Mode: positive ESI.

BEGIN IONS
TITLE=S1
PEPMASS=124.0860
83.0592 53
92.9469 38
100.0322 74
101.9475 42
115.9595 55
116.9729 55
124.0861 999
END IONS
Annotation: Tentative composition C6H10N3+. A better scan would help confirm this. Retention 8.8 min.

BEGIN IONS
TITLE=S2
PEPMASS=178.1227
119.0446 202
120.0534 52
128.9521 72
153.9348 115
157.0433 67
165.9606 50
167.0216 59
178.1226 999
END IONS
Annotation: Tentative composition C11H16NO+. Retention 9.0 min.

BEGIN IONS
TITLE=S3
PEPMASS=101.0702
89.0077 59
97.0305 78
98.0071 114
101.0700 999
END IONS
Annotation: Tentative composition C4H9N2O+. A better scan would help confirm this. Retention 9.1 min.

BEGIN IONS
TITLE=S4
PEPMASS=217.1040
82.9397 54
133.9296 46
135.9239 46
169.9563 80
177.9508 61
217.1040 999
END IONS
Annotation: Reads as inorganic or metal-containing ion. A better scan would help confirm this. Confidence 0.75. Retention 9.2 min.

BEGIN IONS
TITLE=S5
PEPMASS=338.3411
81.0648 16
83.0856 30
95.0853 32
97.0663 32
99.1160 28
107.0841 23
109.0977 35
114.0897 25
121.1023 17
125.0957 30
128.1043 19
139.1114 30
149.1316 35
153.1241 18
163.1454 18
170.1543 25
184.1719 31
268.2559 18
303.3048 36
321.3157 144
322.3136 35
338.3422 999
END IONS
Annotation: A weak lead: FA 22:1 amide, C22H43NO, [M+H]+. Confidence 0.58. Retention 9.4 min.
Peaks: 83.0856 C6H11+; 95.0853 C7H11+; 99.1160 C7H15+; 107.0841 C8H11+; 125.0957 C8H13O+; 139.1114 C9H15O+; 149.1316 C11H17+; 170.1543 C10H20NO+; 303.3048 C22H39+ loss of H2O + NH3; 321.3157 C22H41O+ loss of NH3; 338.3422 precursor

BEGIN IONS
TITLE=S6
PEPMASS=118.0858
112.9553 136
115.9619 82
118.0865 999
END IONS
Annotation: Tentative composition C5H12NO2+. Retention 9.5 min.

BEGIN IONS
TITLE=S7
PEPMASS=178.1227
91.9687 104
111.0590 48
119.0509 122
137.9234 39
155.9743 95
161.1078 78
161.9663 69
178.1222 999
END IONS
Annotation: Tentative composition C11H16NO+. A better scan would help confirm this. Retention 9.5 min.

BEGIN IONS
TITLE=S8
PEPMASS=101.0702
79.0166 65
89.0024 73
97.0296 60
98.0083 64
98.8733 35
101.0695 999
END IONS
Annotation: Tentative composition C4H9N2O+. A better scan would help confirm this. Retention 9.6 min.

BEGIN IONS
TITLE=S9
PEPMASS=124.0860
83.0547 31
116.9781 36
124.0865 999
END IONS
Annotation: Composition C6H10N3+; not identified further. A better scan would help confirm this. Retention 9.6 min.

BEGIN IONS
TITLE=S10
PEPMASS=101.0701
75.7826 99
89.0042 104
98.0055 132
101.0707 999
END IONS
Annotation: Tentative composition C4H9N2O+. A better scan would help confirm this. Retention 9.8 min.

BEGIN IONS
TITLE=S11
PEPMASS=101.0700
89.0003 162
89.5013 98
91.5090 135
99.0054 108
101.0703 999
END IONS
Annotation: Tentative composition C4H9N2O+. A better scan would help confirm this. Retention 9.9 min.

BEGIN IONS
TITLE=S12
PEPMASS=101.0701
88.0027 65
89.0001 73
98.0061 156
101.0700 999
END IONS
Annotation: Tentative composition C4H9N2O+. A better scan would help confirm this. Retention 10.0 min.

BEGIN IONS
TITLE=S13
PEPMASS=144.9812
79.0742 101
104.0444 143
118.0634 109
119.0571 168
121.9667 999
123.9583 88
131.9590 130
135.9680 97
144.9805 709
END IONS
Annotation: Tentative composition C2H7ClO3P+. A better scan would help confirm this. Some main peaks are unassigned, so the spectrum may be mixed. Retention 10.3 min.

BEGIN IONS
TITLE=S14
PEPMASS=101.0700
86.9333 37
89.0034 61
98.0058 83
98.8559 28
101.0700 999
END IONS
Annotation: Tentative composition C4H9N2O+. A better scan would help confirm this. Retention 10.5 min.

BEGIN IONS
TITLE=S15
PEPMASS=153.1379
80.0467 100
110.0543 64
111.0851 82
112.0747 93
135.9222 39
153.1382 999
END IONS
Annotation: Tentative composition C9H17N2+. A better scan would help confirm this. Retention 10.6 min.

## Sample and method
Species: Mus musculus
Acquired on: maXis
Data set: CalTech murine model autism study
